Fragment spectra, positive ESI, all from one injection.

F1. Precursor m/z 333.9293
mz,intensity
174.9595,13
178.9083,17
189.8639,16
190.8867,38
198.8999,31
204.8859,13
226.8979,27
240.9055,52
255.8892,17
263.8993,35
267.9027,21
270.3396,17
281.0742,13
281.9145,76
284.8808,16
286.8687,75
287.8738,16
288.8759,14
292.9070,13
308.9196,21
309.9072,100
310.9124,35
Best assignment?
Reads as inorganic or metal-containing ion. Confidence 0.65. RT = 15.0 min

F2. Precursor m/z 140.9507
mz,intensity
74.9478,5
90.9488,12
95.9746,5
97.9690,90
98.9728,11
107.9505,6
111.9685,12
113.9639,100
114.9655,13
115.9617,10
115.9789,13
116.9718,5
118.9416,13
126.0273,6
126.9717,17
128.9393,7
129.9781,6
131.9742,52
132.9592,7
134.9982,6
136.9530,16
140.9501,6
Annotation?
Reads as inorganic or metal-containing ion. Confidence 0.80. RT = 15.0 min

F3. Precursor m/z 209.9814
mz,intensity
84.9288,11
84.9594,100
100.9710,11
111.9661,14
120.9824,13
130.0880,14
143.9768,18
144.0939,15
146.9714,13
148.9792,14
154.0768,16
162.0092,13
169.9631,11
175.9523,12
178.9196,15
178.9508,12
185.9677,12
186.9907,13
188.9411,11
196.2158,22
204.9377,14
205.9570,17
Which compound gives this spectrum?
Reads as inorganic or metal-containing ion. Confidence 0.65. RT = 15.0 min

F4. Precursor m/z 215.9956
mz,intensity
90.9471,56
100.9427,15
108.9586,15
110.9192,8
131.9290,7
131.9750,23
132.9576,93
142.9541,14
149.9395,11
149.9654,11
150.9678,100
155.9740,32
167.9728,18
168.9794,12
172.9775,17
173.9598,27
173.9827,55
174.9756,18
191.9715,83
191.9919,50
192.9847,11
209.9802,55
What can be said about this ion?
Reads as inorganic or metal-containing ion. Confidence 0.80. RT = 15.0 min

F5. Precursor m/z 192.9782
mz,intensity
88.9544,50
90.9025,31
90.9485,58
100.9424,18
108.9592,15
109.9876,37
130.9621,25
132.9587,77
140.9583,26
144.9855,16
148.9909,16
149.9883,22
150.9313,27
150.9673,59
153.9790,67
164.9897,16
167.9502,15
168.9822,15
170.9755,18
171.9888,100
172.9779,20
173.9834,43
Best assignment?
Reads as inorganic or metal-containing ion. Confidence 0.65. RT = 15.0 min

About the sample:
Organism: Mus musculus
Instrument: Bruker impact HD (Q-TOF)
Study design: Untargeted metabolomics of maternal and fetal samples from mice at embryonic day 15.5 in a maternal immune stimulation (MIA) pregnancy model.
Time: embryonic day 15.5
Data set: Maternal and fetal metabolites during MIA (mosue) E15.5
